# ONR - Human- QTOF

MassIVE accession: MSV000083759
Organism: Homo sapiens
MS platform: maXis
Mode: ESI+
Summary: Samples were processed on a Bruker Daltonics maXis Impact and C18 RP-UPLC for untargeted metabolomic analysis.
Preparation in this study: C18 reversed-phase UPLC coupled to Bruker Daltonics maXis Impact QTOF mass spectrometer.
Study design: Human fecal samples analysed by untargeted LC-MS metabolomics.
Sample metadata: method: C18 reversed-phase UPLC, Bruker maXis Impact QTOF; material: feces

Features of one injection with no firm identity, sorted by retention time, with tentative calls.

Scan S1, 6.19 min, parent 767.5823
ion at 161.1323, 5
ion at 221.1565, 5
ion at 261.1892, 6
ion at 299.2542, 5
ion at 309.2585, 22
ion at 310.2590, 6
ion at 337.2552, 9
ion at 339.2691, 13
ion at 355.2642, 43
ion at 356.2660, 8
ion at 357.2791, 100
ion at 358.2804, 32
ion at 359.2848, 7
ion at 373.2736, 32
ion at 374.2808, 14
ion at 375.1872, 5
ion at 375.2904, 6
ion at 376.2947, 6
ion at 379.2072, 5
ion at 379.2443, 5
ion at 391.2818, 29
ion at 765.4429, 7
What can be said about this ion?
Tentatively CC(CCC(=O)OC1CCC2(C)C(C1)CC(O)C1C2CCC2(C)C(C(C)CCC(=O)O)CCC12)C1CCC2C3C(O)CC4CC(O)CCC4(C)C3CCC12C or a related isomer (C48H78O7, [M+H]+). Confidence 0.52.
Annotated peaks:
- 379.2443 = C29H31+
- 379.2072 = C28H27O+
- 375.2904 = C24H39O3+
- 374.2808 = C24H38O3+•
- 373.2736 = C24H37O3+
- 357.2791 = C24H37O2+
- 355.2642 = C24H35O2+
- 339.2691 = C24H35O+
- 309.2585 = C23H33+
- 161.1323 = C12H17+
Chance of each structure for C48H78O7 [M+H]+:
- 10% CC(CCC(=O)OC1CCC2(C)C(CCC3C2CC(O)C2(C)C(C(C)CCC(=O)O)CCC32)C1)C1CCC2C3CCC4CC(O)CCC4(C)C3CC(O)C12C
- 10% CC(CCC(=O)OC1CCC2(C)C(C1)CC(O)C1C2CCC2(C)C(C(C)CCC(=O)O)CCC12)C1CCC2C3C(O)CC4CC(O)CCC4(C)C3CCC12C
- 4% CC(CCC(=O)O)C1CCC2C3C(O)CC4CC(OC(=O)CCC(C)C5CCC6C7CCC8CC(O)CCC8(C)C7CC(O)C56C)CCC4(C)C3CCC12C
- 3% CC(CCC(=O)OC1CCC2(C)C(CCC3C2CC(O)C2(C)C(C(C)CCC(=O)O)CCC32)C1)C1CCC2C3C(O)CC4CC(O)CCC4(C)C3CCC12C
- 73% none of these

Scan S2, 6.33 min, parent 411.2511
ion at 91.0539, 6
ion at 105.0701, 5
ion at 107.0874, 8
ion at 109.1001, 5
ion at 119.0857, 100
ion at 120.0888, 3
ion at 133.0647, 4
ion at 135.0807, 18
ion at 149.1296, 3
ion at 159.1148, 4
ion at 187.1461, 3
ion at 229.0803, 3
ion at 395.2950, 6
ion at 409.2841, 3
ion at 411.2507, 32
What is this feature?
Tentative composition C24H36NaO4+. A better scan would help confirm this. Confidence 0.70.
Annotated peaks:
- 411.2507 = C24H36NaO4+ precursor
- 135.0807 = C9H11O+
- 119.0857 = C9H11+
- 105.0701 = C8H9+
- 91.0539 = C7H7+
Chance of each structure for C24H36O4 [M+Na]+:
- 7% 7alpha-hydroxy-3-oxochol-4-en-24-oate, CC(CCC(=O)O)C1CCC2C3C(O)CC4=CC(=O)CCC4(C)C3CCC12C
- 3% CC(=O)C12OC(C)(C)OC1CC1C3CC=C4CC(O)CCC4(C)C3CCC12C
- 90% none of these

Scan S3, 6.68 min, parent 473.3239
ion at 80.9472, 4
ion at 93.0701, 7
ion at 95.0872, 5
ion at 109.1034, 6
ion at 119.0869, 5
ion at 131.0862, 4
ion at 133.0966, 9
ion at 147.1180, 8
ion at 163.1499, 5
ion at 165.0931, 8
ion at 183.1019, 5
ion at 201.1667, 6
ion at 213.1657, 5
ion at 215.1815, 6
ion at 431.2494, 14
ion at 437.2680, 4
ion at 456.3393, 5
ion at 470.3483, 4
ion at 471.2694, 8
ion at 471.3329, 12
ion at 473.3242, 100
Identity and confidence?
Tentative composition C27H46NaO5+. A better scan would help confirm this.

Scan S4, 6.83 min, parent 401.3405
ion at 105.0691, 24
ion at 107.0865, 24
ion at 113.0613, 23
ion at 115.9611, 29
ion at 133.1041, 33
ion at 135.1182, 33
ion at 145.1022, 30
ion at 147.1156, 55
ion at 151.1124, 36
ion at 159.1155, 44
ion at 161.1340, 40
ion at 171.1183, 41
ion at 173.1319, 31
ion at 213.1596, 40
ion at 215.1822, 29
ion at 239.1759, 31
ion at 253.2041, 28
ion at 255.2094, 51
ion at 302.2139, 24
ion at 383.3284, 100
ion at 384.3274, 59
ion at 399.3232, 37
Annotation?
By mass alone: 151.1124 C10H15O+, 145.1022 C11H13+.

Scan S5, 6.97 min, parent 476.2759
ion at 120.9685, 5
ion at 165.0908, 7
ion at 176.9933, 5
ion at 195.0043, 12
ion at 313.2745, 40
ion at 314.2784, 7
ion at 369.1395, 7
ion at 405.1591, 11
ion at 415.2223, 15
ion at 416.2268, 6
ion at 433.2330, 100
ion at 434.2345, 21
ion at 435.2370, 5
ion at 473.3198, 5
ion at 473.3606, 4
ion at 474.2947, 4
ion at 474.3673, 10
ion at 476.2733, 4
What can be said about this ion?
A weak lead: LPE 16:0, C21H44NO7P, [M+Na]+. Confidence 0.59.
Annotated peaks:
- 476.2733 = C21H44NNaO7P+ precursor
- 433.2330 = C19H39NaO7P+
- 415.2223 = C19H37NaO6P+
- 313.2745 = C19H37O3+
- 195.0043 = C3H9NaO6P+
- 176.9933 = C3H7NaO5P+
- 165.0908 = C10H13O2+
- 120.9685 = C2H2O4P+

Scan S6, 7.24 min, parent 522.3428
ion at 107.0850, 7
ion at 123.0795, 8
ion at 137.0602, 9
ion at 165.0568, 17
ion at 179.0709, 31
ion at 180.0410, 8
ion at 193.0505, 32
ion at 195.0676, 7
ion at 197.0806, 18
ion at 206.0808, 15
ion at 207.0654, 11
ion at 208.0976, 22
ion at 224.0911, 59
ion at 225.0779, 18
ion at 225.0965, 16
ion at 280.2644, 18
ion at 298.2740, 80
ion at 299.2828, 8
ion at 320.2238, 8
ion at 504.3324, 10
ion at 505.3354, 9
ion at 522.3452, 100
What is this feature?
Mass differences fit H2O to 504.3324. By mass alone: 137.0602 C8H9O2+, 107.0850 C8H11+.

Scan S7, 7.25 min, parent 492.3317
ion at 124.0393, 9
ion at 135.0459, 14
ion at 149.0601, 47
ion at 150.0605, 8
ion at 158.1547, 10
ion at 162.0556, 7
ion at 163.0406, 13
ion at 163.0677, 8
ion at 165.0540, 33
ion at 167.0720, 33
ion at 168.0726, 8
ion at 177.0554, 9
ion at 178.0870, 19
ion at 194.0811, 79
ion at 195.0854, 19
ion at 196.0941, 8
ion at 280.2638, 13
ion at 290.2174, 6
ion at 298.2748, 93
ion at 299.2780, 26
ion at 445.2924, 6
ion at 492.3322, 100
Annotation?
Tentative composition C28H46NO6+. Confidence 0.76.
Annotated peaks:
- 492.3322 = C28H46NO6+ precursor
- 298.2748 = C18H36NO2+
- 280.2638 = C18H34NO+
- 194.0811 = C10H12NO3+
- 178.0870 = C10H12NO2+
- 177.0554 = C10H9O3+
- 165.0540 = C9H9O3+
- 162.0556 = C9H8NO2+
- 158.1547 = C9H20NO+
- 149.0601 = C9H9O2+
- 124.0393 = C6H6NO2+

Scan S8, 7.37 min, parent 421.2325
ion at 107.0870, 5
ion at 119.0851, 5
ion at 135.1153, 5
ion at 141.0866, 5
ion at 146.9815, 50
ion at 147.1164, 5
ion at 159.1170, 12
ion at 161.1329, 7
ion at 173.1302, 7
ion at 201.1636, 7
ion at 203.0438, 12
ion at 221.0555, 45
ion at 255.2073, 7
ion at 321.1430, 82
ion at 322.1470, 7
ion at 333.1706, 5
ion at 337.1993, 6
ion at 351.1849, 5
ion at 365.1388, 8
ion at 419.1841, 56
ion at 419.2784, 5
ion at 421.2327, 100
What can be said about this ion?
[M+Na]+ of C18H39O7P; best candidate, uncertain: Tri(butoxyethyl)phosphate, CCCCOCCOP(=O)(OCCOCCCC)OCCOCCCC. Class: Organic phosphoric acids and derivatives. Confidence 0.58.
Annotated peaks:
- 421.2327 = C18H39NaO7P+ precursor
- 321.1430 = C12H27NaO6P+
- 221.0555 = C6H15NaO5P+
- 203.0438 = C6H13NaO4P+
- 201.1636 = C15H21+
- 161.1329 = C12H17+
- 159.1170 = C12H15+
- 147.1164 = C11H15+
- 146.9815 = C2H5NaO4P+
- 119.0851 = C9H11+
Chance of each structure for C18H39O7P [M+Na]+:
- 63% Tri(butoxyethyl)phosphate, CCCCOCCOP(=O)(OCCOCCCC)OCCOCCCC
- 37% none of these

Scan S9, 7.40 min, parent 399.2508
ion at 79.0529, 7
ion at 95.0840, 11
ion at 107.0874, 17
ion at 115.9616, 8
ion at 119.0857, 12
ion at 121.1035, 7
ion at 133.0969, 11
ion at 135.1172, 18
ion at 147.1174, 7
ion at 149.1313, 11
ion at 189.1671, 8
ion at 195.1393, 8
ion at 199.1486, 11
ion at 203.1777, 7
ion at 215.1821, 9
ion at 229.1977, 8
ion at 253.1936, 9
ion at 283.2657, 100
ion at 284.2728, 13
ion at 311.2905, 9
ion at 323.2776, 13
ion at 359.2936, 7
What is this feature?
Tentative composition C18H40O7P+. Another ion of the same compound would help confirm this. Much of the strong signal is not assigned to this ion.

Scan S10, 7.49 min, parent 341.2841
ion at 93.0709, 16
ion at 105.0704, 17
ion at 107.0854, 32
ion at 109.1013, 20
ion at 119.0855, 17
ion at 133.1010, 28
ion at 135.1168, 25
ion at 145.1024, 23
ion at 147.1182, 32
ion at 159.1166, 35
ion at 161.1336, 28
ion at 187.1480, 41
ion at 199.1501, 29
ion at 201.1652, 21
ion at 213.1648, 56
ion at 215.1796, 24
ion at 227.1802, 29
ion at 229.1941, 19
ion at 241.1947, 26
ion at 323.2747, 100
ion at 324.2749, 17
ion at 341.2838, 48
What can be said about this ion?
Likely formula C24H40O3 ([M+H-2H2O]+, ion C24H37O+). Confidence 0.79.
Annotated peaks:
- 341.2838 = C24H37O+ precursor
- 323.2747 = C24H35+
- 241.1947 = C18H25+
- 227.1802 = C17H23+
- 215.1796 = C16H23+
- 213.1648 = C16H21+
- 201.1652 = C15H21+
- 187.1480 = C14H19+
- 161.1336 = C12H17+
- 159.1166 = C12H15+
- 145.1024 = C11H13+
- 135.1168 = C10H15+
- 133.1010 = C10H13+
- 119.0855 = C9H11+
- 109.1013 = C8H13+
- 107.0854 = C8H11+
- 105.0704 = C8H9+
- 93.0709 = C7H9+
Chance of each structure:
- 6% CC(CCC=O)C1CCC2C3C(O)CC4CCCCC4(C)C3CC(O)C12C as [M+H-2H2O]+
- 5% CC(CCC=O)C1CCC2C3CCC4CC(=O)CCC4(C)C3CCC12C as [M+H-H2O]+
- 4% Lithocholic acid, CC(CCC(=O)O)C1CCC2C3CCC4CC(O)CCC4(C)C3CCC12C as [M+H-2H2O]+
- 3% CC(CCC=O)C1CCC2C3CC(O)C4CC(O)CCC4(C)C3CCC12C as [M+H-2H2O]+
- 82% none of these

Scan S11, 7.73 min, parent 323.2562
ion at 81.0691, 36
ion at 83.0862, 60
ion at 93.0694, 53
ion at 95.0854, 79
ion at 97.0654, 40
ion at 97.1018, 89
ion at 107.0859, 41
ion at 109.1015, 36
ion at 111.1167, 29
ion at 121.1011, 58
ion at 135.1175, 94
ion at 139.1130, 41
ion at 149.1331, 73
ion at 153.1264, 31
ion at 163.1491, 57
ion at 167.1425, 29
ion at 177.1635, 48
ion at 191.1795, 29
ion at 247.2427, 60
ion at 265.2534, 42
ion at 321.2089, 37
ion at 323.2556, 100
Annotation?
Tentative composition C18H36NaO3+. Confidence 0.75.
Annotated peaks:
- 323.2556 = C18H36NaO3+ precursor
- 265.2534 = C18H33O+
- 247.2427 = C18H31+
- 177.1635 = C13H21+
- 167.1425 = C11H19O+
- 163.1491 = C12H19+
- 149.1331 = C11H17+
- 139.1130 = C9H15O+
- 135.1175 = C10H15+
- 121.1011 = C9H13+
- 111.1167 = C8H15+
- 109.1015 = C8H13+
- 107.0859 = C8H11+
- 97.1018 = C7H13+
- 97.0654 = C6H9O+
- 95.0854 = C7H11+
- 93.0694 = C7H9+
- 83.0862 = C6H11+
- 81.0691 = C6H9+
Chance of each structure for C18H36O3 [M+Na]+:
- 24% 18-hydroxyoctadecanoic acid, O=C(O)CCCCCCCCCCCCCCCCCO
- 11% 10(S)-Hydroxyoctadecanoic acid, CCCCCCCCC(O)CCCCCCCCC(=O)O
- 4% 9-hydroxy-octadecanoate, CCCCCCCCCC(O)CCCCCCCC(=O)O
- 4% 11-Hydroxystearic acid, CCCCCCCC(O)CCCCCCCCCC(=O)O
- 57% none of these

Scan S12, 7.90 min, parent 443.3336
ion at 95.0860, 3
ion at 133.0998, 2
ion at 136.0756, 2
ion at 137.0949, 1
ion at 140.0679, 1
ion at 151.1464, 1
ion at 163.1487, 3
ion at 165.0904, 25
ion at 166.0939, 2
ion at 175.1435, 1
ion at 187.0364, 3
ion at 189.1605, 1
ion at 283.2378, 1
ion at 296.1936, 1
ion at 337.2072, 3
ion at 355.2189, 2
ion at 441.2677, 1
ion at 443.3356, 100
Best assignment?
By mass alone: 163.1487 C12H19+, 95.0860 C7H11+.

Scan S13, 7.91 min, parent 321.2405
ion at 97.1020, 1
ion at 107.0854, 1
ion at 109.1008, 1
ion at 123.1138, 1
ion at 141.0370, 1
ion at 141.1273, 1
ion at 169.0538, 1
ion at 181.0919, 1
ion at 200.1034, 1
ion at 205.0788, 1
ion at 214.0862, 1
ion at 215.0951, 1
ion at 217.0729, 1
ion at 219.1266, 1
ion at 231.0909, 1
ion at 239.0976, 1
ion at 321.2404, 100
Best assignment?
Composition C18H34NaO3+; not identified further. Another ion of the same compound would help confirm this.

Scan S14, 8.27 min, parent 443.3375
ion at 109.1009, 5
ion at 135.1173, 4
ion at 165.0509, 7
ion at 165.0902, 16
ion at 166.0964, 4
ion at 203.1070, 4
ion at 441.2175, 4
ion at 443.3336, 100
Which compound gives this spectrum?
By mass alone: 135.1173 C10H15+, 109.1009 C8H13+.

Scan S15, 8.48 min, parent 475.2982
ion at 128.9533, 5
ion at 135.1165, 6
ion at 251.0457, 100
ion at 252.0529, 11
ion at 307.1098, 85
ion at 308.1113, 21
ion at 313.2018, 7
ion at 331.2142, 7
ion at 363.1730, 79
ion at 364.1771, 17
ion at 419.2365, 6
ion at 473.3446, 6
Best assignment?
Likely formula C28H43O4P ([M+H]+, ion C28H44O4P+). Confidence 0.90.
Annotated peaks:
- 419.2365 = C24H36O4P+
- 363.1730 = C20H28O4P+
- 307.1098 = C16H20O4P+
- 135.1165 = C10H15+
Chance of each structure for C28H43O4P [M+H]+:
- 30% bis(2,4-ditert-butylphenyl) hydrogen phosphate, CC(C)(C)c1ccc(OP(=O)(O)Oc2ccc(C(C)(C)C)cc2C(C)(C)C)c(C(C)(C)C)c1
- 7% bis(2,6-ditert-butylphenyl) hydrogen phosphate, CC(C)(C)c1cccc(C(C)(C)C)c1OP(=O)(O)Oc1c(C(C)(C)C)cccc1C(C)(C)C
- 4% CC(C)(C)CC(C)(C)c1ccc(OP(=O)(O)Oc2ccc(C(C)(C)CC(C)(C)C)cc2)cc1
- 3% bis(3,5-ditert-butylphenyl) hydrogen phosphate, CC(C)(C)c1cc(OP(=O)(O)Oc2cc(C(C)(C)C)cc(C(C)(C)C)c2)cc(C(C)(C)C)c1
- 56% none of these

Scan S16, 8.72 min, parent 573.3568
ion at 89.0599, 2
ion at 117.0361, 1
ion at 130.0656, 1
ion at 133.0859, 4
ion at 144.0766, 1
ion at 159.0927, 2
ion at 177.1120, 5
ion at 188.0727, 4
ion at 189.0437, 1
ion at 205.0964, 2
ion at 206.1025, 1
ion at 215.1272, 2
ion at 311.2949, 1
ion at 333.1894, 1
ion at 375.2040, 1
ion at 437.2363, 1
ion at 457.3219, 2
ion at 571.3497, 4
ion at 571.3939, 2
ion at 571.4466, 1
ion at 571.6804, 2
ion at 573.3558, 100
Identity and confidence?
By mass alone: 159.0927 C10H11N2+, 144.0766 C5H10N3O2+, 130.0656 C9H8N+, 89.0599 C4H9O2+.

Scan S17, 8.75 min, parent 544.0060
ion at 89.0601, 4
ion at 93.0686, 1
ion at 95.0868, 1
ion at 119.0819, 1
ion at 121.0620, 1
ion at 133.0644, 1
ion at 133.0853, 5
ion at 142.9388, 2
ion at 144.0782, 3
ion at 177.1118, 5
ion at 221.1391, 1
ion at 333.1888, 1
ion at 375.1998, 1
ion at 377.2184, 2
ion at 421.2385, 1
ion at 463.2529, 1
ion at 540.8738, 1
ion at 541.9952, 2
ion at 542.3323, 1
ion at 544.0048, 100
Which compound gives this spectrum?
By mass alone: 119.0819 C4H11N2O2+, 89.0601 C4H9O2+.

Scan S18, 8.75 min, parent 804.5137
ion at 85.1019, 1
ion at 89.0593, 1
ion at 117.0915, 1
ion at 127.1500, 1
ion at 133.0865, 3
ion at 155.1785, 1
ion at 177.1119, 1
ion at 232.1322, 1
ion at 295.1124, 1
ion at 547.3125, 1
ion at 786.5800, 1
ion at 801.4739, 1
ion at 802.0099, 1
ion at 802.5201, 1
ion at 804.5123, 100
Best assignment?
By mass alone: 133.0865 C6H13O3+, 117.0915 C6H13O2+, 89.0593 C4H9O2+, 85.1019 C6H13+.

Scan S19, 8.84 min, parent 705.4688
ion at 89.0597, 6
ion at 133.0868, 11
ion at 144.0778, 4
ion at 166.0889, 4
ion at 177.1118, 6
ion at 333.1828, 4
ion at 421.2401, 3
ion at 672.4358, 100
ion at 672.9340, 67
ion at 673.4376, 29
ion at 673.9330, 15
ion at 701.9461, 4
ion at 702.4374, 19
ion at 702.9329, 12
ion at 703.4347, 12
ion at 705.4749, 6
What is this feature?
By mass alone: 133.0868 C6H13O3+, 89.0597 C4H9O2+.

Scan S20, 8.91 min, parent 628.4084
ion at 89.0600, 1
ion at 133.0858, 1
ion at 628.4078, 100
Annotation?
Tentative composition C30H62NO10S+. Confidence 0.68.
Annotated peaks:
- 628.4078 = C30H62NO10S+ precursor
- 133.0858 = C6H13O3+
- 89.0600 = C4H9O2+
Chance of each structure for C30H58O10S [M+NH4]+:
- 35% CCCCCCCCC=CCCCCCCCCOCCOCCOCCOCCOCCOC(=O)CS(=O)(=O)O
- 65% none of these

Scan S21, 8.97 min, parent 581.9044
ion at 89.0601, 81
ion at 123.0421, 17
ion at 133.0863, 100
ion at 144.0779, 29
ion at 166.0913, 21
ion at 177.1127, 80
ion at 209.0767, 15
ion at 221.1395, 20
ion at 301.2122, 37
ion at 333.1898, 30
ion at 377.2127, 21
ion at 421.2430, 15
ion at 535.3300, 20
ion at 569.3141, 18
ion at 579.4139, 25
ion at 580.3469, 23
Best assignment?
By mass alone: 133.0863 C6H13O3+, 89.0601 C4H9O2+.

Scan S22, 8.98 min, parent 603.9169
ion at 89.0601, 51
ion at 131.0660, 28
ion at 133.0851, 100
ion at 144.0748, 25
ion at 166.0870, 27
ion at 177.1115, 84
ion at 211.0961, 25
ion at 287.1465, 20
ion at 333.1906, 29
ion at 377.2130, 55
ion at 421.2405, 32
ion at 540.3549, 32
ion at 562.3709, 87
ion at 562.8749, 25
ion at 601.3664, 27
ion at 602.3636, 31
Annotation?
By mass alone: 166.0870 C9H12NO2+, 89.0601 C4H9O2+.
